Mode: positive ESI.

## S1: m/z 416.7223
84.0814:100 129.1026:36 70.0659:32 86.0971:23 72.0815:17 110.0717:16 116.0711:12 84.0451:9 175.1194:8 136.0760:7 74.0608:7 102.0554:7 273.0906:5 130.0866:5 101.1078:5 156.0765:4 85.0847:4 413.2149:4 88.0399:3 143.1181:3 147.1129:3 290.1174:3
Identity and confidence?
By mass alone: 116.0711 C5H10NO2+, 110.0717 C5H8N3+, 102.0554 C4H8NO2+, 86.0971 C5H12N+, 84.0814 C5H10N+, 84.0451 C4H6NO+, 74.0608 C3H8NO+, 72.0815 C4H10N+, 70.0659 C4H8N+. Commonly read as 110.0717 (histidine immonium), 86.0971 (leucine or isoleucine immonium), 84.0814 (lysine or pipecolate immonium), though other structures fit. Elutes at 425 s.

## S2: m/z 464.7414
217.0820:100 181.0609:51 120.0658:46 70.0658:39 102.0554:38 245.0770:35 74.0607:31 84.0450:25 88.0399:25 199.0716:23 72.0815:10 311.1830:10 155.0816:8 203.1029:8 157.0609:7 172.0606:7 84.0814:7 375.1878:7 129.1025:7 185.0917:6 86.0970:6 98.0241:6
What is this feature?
By mass alone: 157.0609 C6H9N2O3+, 120.0658 C4H10NO3+, 102.0554 C4H8NO2+, 98.0241 C4H4NO2+, 88.0399 C3H6NO2+, 86.0970 C5H12N+, 84.0814 C5H10N+, 84.0450 C4H6NO+, 74.0607 C3H8NO+, 72.0815 C4H10N+, 70.0658 C4H8N+. Commonly read as 84.0450 (glutamate or glutamine fragment), 70.0658 (proline immonium), though other structures fit. Elutes at 428 s.

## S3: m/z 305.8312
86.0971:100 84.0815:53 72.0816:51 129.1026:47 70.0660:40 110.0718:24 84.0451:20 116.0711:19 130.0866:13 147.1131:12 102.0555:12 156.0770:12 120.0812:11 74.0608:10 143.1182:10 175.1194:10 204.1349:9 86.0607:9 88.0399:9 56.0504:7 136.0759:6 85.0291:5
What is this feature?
By mass alone: 102.0555 C4H8NO2+, 88.0399 C3H6NO2+, 86.0971 C5H12N+, 86.0607 C4H8NO+, 85.0291 C4H5O2+, 84.0815 C5H10N+, 84.0451 C4H6NO+, 74.0608 C3H8NO+, 72.0816 C4H10N+, 70.0660 C4H8N+, 56.0504 C3H6N+. Commonly read as 86.0971 (leucine or isoleucine immonium), 84.0815 (lysine or pipecolate immonium), 84.0451 (glutamate or glutamine fragment), though other structures fit. Elutes at 429 s.

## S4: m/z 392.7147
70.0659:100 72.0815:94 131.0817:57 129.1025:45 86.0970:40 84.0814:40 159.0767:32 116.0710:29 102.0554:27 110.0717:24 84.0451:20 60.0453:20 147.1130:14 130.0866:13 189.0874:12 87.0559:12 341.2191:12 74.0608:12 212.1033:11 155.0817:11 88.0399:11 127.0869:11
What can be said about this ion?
By mass alone: 159.0767 C6H11N2O3+, 147.1130 C6H15N2O2+, 131.0817 C5H11N2O2+, 116.0710 C5H10NO2+, 110.0717 C5H8N3+, 102.0554 C4H8NO2+, 88.0399 C3H6NO2+, 87.0559 C3H7N2O+, 86.0970 C5H12N+, 84.0814 C5H10N+, 84.0451 C4H6NO+, 74.0608 C3H8NO+, 72.0815 C4H10N+, 70.0659 C4H8N+, 60.0453 C2H6NO+. Commonly read as 110.0717 (histidine immonium), 86.0970 (leucine or isoleucine immonium), 84.0814 (lysine or pipecolate immonium), though other structures fit. Elutes at 431 s.

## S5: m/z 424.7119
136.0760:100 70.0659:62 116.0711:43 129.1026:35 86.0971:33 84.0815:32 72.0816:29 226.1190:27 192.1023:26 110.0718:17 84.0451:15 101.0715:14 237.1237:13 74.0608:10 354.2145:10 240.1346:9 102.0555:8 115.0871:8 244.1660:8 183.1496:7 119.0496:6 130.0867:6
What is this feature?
By mass alone: 116.0711 C5H10NO2+, 115.0871 C5H11N2O+, 110.0718 C5H8N3+, 102.0555 C4H8NO2+, 101.0715 C4H9N2O+, 86.0971 C5H12N+, 84.0815 C5H10N+, 84.0451 C4H6NO+, 74.0608 C3H8NO+, 72.0816 C4H10N+, 70.0659 C4H8N+. Commonly read as 110.0718 (histidine immonium), 86.0971 (leucine or isoleucine immonium), 84.0815 (lysine or pipecolate immonium), though other structures fit. Elutes at 431 s.

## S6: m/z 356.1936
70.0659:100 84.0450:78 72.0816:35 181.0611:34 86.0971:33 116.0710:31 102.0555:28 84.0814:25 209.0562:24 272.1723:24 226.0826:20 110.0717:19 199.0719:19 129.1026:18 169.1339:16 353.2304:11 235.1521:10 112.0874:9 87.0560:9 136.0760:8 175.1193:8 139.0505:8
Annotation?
Formula candidates: C15H26N5O5+, score 0.31. By mass alone: 139.0505 C6H7N2O2+, 116.0710 C5H10NO2+, 112.0874 C5H10N3+, 110.0717 C5H8N3+, 102.0555 C4H8NO2+, 87.0560 C3H7N2O+, 86.0971 C5H12N+, 84.0814 C5H10N+, 84.0450 C4H6NO+, 72.0816 C4H10N+, 70.0659 C4H8N+. Commonly read as 110.0717 (histidine immonium), 86.0971 (leucine or isoleucine immonium), 84.0814 (lysine or pipecolate immonium), though other structures fit. Elutes at 430 s.

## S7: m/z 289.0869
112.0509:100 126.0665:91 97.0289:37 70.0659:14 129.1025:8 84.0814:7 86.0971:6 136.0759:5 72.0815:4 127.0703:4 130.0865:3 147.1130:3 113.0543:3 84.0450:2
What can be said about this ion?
By mass alone: 97.0289 C5H5O2+, 86.0971 C5H12N+, 84.0814 C5H10N+, 70.0659 C4H8N+. Elutes at 426 s.

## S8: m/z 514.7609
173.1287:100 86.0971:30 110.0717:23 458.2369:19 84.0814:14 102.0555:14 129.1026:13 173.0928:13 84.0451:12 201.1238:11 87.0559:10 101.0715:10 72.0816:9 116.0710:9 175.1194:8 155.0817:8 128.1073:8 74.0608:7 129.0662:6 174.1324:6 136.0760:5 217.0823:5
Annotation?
By mass alone: 173.0928 C7H13N2O3+, 129.0662 C5H9N2O2+, 116.0710 C5H10NO2+, 110.0717 C5H8N3+, 102.0555 C4H8NO2+, 101.0715 C4H9N2O+, 87.0559 C3H7N2O+, 86.0971 C5H12N+, 84.0814 C5H10N+, 84.0451 C4H6NO+, 74.0608 C3H8NO+, 72.0816 C4H10N+. Commonly read as 110.0717 (histidine immonium), 86.0971 (leucine or isoleucine immonium), though other structures fit. Elutes at 426 s.

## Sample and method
Sample origin: Mus musculus
MS platform: Q-Exactive
Study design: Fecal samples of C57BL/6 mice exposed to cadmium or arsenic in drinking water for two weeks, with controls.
Material: feces
Method: nanoLC Q-Exactive positive DDA
Time: 2 weeks exposure
Medium: drinking water
Strain: C57BL/6
Study: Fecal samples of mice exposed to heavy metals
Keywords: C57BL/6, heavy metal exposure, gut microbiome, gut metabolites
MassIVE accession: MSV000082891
